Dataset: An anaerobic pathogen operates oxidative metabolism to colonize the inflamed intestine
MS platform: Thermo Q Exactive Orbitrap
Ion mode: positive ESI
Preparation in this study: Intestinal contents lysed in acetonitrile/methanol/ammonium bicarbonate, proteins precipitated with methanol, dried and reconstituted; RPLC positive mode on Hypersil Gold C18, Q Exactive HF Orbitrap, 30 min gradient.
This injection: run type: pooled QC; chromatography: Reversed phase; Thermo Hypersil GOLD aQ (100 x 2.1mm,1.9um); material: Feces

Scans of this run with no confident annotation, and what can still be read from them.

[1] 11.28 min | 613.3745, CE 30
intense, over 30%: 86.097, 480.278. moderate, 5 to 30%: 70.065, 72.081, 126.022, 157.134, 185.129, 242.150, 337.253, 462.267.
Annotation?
Small ions: 157.134 C8H17N2O+, 86.097 C5H12N+, 72.081 C4H10N+, 70.065 C4H8N+. Often a marker: 86.097 (leucine or isoleucine immonium); isomers are possible. The spectrum may be mixed.

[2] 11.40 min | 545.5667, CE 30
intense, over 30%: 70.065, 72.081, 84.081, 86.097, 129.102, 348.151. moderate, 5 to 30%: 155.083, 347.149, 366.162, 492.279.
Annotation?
Small ions: 129.102 C6H13N2O+, 86.097 C5H12N+, 72.081 C4H10N+, 70.065 C4H8N+. Often a marker: 86.097 (leucine or isoleucine immonium), 70.065 (proline immonium); isomers are possible. The spectrum may be mixed.

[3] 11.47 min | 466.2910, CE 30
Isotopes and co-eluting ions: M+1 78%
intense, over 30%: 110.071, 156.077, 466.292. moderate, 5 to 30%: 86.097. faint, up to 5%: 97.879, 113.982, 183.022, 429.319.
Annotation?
Small ions: 156.077 C6H10N3O2+, 110.071 C5H8N3+, 86.097 C5H12N+. Often a marker: 110.071 (histidine immonium), 86.097 (leucine or isoleucine immonium); isomers are possible.

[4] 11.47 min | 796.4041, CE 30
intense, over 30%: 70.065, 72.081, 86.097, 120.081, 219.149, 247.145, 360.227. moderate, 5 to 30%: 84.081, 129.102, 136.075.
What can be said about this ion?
Small ions: 136.075 C8H10NO+, 129.102 C6H13N2O+, 120.081 C8H10N+, 86.097 C5H12N+, 84.081 C5H10N+, 72.081 C4H10N+, 70.065 C4H8N+. Often a marker: 120.081 (phenylalanine immonium), 86.097 (leucine or isoleucine immonium), 70.065 (proline immonium); isomers are possible. The spectrum may be mixed.

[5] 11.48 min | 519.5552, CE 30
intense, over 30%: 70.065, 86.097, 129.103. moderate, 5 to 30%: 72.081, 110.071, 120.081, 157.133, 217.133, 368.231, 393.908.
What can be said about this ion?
Small ions: 157.133 C8H17N2O+, 129.103 C6H13N2O+, 120.081 C8H10N+, 110.071 C5H8N3+, 86.097 C5H12N+, 72.081 C4H10N+, 70.065 C4H8N+. Often a marker: 120.081 (phenylalanine immonium), 110.071 (histidine immonium), 86.097 (leucine or isoleucine immonium); isomers are possible. The spectrum may be mixed.

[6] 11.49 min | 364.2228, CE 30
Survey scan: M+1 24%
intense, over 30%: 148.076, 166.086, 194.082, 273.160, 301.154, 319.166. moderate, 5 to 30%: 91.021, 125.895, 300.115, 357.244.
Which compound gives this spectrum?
Mass differences fit C2H7N to 319.166, C3H9NO2 to 273.160. Small ions: 166.086 C9H12NO2+.

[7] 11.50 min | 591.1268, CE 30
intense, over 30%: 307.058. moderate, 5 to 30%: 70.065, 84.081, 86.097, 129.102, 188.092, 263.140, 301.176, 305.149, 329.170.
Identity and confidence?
Small ions: 129.102 C6H13N2O+, 86.097 C5H12N+, 84.081 C5H10N+, 70.065 C4H8N+. Often a marker: 86.097 (leucine or isoleucine immonium); isomers are possible.

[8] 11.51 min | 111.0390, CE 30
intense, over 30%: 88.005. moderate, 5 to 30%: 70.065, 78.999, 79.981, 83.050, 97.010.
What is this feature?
Unassigned. The spectrum may be mixed.

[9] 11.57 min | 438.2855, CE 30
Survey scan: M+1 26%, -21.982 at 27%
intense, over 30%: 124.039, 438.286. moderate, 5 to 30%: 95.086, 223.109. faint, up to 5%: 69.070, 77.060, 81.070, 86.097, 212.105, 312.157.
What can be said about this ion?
Best ion formula, uncertain: C24H40NO6+. Another ion of the same compound would help confirm this. (p = 0.68).
Peaks: m/z 69.070 C5H9+; m/z 77.060 C3H9O2+; m/z 81.070 C6H9+; m/z 86.097 C5H12N+; m/z 95.086 C7H11+; m/z 124.039 C6H6NO2+; m/z 438.286 C24H40NO6+ (precursor)

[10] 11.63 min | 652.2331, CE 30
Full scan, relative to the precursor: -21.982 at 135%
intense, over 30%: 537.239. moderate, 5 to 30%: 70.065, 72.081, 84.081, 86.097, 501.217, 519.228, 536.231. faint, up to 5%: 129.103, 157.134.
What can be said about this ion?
Small ions: 86.097 C5H12N+, 72.081 C4H10N+, 70.065 C4H8N+. Often a marker: 86.097 (leucine or isoleucine immonium); isomers are possible.

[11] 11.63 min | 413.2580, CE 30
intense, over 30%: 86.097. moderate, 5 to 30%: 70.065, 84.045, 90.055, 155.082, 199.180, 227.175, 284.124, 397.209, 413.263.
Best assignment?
Candidate ion formulas, none certain: C20H37N4O3S+ (score 0.34, explains 65%). Small ions: 155.082 C7H11N2O2+, 90.055 C3H8NO2+, 86.097 C5H12N+, 84.045 C4H6NO+, 70.065 C4H8N+. Often a marker: 86.097 (leucine or isoleucine immonium), 70.065 (proline immonium); isomers are possible.

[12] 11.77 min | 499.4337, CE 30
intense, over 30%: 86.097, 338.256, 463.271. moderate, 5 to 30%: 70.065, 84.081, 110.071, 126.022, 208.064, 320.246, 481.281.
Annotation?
Small ions: 110.071 C5H8N3+, 86.097 C5H12N+, 84.081 C5H10N+, 70.065 C4H8N+. Often a marker: 110.071 (histidine immonium), 86.097 (leucine or isoleucine immonium), 84.081 (lysine or pipecolate immonium); isomers are possible. The spectrum may be mixed.

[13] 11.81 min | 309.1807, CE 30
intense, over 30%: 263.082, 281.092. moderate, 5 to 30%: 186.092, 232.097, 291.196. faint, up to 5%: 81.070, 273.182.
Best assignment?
Best ion formula, uncertain: C16H25N2O4+. This spectrum alone may not be enough to confirm it. The spectrum may be mixed.

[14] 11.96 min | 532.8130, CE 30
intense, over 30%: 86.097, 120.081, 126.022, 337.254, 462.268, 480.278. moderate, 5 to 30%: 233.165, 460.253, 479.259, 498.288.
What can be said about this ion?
Small ions: 120.081 C8H10N+, 86.097 C5H12N+. Often a marker: 120.081 (phenylalanine immonium), 86.097 (leucine or isoleucine immonium); isomers are possible. The spectrum may be mixed.

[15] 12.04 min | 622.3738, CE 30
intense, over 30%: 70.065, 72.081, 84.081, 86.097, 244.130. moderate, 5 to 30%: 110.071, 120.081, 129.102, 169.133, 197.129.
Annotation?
Small ions: 169.133 C9H17N2O+, 129.102 C6H13N2O+, 120.081 C8H10N+, 110.071 C5H8N3+, 86.097 C5H12N+, 84.081 C5H10N+, 72.081 C4H10N+, 70.065 C4H8N+. Often a marker: 120.081 (phenylalanine immonium), 110.071 (histidine immonium), 86.097 (leucine or isoleucine immonium); isomers are possible. The spectrum may be mixed.

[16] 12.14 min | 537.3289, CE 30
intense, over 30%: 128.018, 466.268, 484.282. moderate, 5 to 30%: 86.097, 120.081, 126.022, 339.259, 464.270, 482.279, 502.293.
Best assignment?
Best ion formula, uncertain: C25H50N2O8P+. Another ion of the same compound would help confirm this. (p = 0.51).
Peaks: m/z 86.097 C5H12N+; m/z 120.081 C8H10N+; m/z 484.282 C25H43NO6P+; m/z 502.293 C25H45NO7P+

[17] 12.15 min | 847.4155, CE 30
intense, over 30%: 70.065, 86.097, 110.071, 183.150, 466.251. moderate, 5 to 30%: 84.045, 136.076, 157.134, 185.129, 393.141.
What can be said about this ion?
Small ions: 157.134 C8H17N2O+, 136.076 C8H10NO+, 110.071 C5H8N3+, 86.097 C5H12N+, 84.045 C4H6NO+, 70.065 C4H8N+. Often a marker: 136.076 (tyrosine immonium), 110.071 (histidine immonium), 86.097 (leucine or isoleucine immonium); isomers are possible. The spectrum may be mixed.

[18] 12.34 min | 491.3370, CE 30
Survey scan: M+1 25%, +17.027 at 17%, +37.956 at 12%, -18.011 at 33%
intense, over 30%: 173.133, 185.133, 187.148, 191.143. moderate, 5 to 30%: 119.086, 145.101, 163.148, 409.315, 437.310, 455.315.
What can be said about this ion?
Mass differences fit 2 H2O to 455.315. Small ions: 163.148 C12H19+, 145.101 C11H13+, 119.086 C9H11+.

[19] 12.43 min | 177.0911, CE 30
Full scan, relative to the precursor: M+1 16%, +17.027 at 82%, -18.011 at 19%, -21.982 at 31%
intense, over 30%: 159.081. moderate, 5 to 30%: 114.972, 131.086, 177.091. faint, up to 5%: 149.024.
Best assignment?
Likely formula C11H12O2 ([M+H]+, ion C11H13O2+). (p = 0.76).
Peaks: m/z 131.086 C10H11+; m/z 159.081 C11H11O+; m/z 177.091 C11H13O2+ (precursor)

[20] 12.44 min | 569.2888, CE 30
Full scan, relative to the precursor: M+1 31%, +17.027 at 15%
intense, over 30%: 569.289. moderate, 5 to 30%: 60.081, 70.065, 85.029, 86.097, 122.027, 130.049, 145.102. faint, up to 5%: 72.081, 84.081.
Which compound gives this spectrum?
Candidate ion formulas, none certain: C28H45N2O8S+ (score 0.14, explains 71%). Small ions: 145.102 C11H13+, 86.097 C5H12N+, 85.029 C4H5O2+, 84.081 C5H10N+, 72.081 C4H10N+, 70.065 C4H8N+, 60.081 C3H10N+. Often a marker: 86.097 (leucine or isoleucine immonium), 85.029 (the acylcarnitine marker), 84.081 (lysine or pipecolate immonium); isomers are possible.

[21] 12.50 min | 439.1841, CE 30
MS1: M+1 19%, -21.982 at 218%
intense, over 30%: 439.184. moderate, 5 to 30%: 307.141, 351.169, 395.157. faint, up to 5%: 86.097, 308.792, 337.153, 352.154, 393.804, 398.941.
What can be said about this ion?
Best ion formula, uncertain: C22H28N2NaO6+. Another ion of the same compound would help confirm this. (p = 0.74).
Peaks: m/z 86.097 C5H12N+; m/z 307.141 C17H20N2NaO2+; m/z 337.153 C18H22N2NaO3+; m/z 351.169 C19H24N2NaO3+; m/z 352.154 C21H22NO4+; m/z 395.157 C20H24N2NaO5+; m/z 439.184 C22H28N2NaO6+ (precursor)

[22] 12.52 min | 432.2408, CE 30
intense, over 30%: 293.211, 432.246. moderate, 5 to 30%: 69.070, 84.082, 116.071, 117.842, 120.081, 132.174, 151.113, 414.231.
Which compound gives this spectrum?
Candidate ion formulas, none certain: C21H38NO6S+ (score 0.15, explains 56%). Mass differences fit H2O to 414.231. Small ions: 116.071 C5H10NO2+, 69.070 C5H9+.

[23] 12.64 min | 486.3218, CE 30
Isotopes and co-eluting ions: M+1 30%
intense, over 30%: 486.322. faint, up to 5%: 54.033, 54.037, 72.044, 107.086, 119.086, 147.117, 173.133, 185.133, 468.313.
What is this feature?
Likely formula C29H43NO5 ([M+H]+, ion C29H44NO5+). (p = 0.78).
Peaks: m/z 54.033 C3H4N+; m/z 72.044 C3H6NO+; m/z 107.086 C8H11+; m/z 119.086 C9H11+; m/z 147.117 C11H15+; m/z 173.133 C13H17+; m/z 185.133 C14H17+; m/z 486.322 C29H44NO5+ (precursor)

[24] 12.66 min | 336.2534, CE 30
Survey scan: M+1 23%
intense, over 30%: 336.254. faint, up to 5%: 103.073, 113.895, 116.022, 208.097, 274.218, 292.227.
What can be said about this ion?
Ion formula C20H34NO3+; adduct and structure open.

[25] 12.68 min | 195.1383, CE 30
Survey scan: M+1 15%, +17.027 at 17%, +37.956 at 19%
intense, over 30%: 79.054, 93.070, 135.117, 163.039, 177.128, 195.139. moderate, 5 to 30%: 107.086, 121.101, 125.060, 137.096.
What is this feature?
Ion formula C12H19O2+; adduct and structure open. (p = 1.00).
Peaks: m/z 79.054 C6H7+; m/z 93.070 C7H9+; m/z 107.086 C8H11+; m/z 121.101 C9H13+; m/z 125.060 C7H9O2+; m/z 135.117 C10H15+; m/z 137.096 C9H13O+; m/z 177.128 C12H17O+; m/z 195.139 C12H19O2+ (precursor)

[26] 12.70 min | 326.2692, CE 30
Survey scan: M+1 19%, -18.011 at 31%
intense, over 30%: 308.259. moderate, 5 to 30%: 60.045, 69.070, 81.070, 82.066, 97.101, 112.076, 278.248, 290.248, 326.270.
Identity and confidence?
Tentatively the lipid SPB 19:3;O3 (C19H35NO3, [M+H]+). (p = 0.74).
Peaks: m/z 60.045 C2H6NO+; m/z 69.070 C5H9+; m/z 81.070 C6H9+; m/z 82.066 C5H8N+; m/z 97.101 C7H13+; m/z 112.076 C6H10NO+; m/z 278.248 C18H32NO+; m/z 290.248 C19H32NO+; m/z 308.259 C19H34NO2+; m/z 326.270 C19H36NO3+ (precursor)

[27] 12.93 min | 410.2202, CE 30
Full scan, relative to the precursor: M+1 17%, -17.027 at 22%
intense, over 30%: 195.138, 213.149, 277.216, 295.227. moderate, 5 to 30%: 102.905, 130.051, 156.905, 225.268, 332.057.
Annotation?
Candidate ion formulas, none certain: C20H33N3O4P+ (score 0.11, explains 56%).

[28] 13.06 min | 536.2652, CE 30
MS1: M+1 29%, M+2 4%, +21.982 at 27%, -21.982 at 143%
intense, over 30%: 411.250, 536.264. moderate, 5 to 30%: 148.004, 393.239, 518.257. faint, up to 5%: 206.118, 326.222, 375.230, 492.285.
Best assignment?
Likely CC(CCC(=O)NCCS(=O)(=O)O)C1CCC2C3C(O)CC4CC(=O)CCC4(C)C3CC(O)C12C or a close isomer (C26H43NO7S, [M+Na]+). (p = 0.78).
Chance of each structure for C26H43NO7S [M+Na]+: CC(CCC(=O)NCCS(=O)(=O)O)C1CCC2C3C(O)CC4CC(=O)CCC4(C)C3CC(O)C12C 0.14; none of these 0.86
Peaks: m/z 206.118 C12H16NO2+; m/z 411.250 C24H36NaO4+; m/z 518.257 C26H41NNaO6S+; m/z 536.264 C26H43NNaO7S+ (precursor)

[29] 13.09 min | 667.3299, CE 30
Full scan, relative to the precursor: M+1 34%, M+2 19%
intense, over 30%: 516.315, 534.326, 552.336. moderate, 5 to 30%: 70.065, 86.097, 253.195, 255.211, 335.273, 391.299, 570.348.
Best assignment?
Small ions: 70.065 C4H8N+.

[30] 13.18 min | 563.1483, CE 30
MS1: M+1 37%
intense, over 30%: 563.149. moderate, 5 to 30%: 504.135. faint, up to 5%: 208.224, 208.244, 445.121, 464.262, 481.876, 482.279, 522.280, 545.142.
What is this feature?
Candidate ion formulas, none certain: C18H32N2O16P+ (score 0.10, explains 30%).

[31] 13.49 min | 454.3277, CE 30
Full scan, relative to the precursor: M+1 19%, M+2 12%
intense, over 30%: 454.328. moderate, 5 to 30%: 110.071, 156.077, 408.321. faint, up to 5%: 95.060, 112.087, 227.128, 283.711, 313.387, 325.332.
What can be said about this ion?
Likely formula C24H43N3O5 ([M+H]+, ion C24H44N3O5+). (p = 0.71).
Peaks: m/z 95.060 C5H7N2+; m/z 110.071 C5H8N3+; m/z 112.087 C5H10N3+; m/z 156.077 C6H10N3O2+; m/z 227.128 C12H19O4+; m/z 454.328 C24H44N3O5+ (precursor)

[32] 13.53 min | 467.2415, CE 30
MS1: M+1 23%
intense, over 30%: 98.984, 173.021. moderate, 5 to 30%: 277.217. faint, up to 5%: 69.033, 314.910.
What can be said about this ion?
Tentatively the lipid LPG 15:2 (C21H39O9P, [M+H]+). (p = 0.61).
Peaks: m/z 98.984 H4O4P+; m/z 173.021 C3H10O6P+; m/z 277.217 C18H29O2+

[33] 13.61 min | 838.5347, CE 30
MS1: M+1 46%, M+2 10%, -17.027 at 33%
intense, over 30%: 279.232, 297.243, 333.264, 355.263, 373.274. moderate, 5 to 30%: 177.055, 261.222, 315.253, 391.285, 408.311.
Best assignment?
Unknown.

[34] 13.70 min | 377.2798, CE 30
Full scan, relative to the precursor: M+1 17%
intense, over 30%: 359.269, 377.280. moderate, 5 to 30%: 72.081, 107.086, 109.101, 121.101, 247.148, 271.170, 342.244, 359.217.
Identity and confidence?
Likely formula C22H36N2O3 ([M+H]+, ion C22H37N2O3+). (p = 0.88).
Chance of each structure for C22H36N2O3 [M+H]+: CCC=CC=C1C(=O)C=CC1(O)CCCCCCCC(=O)NCCCCN (in silico) 0.10; none of these 0.90
Peaks: m/z 72.081 C4H10N+; m/z 107.086 C8H11+; m/z 109.101 C8H13+; m/z 121.101 C9H13+; m/z 359.269 C22H35N2O2+; m/z 377.280 C22H37N2O3+ (precursor)
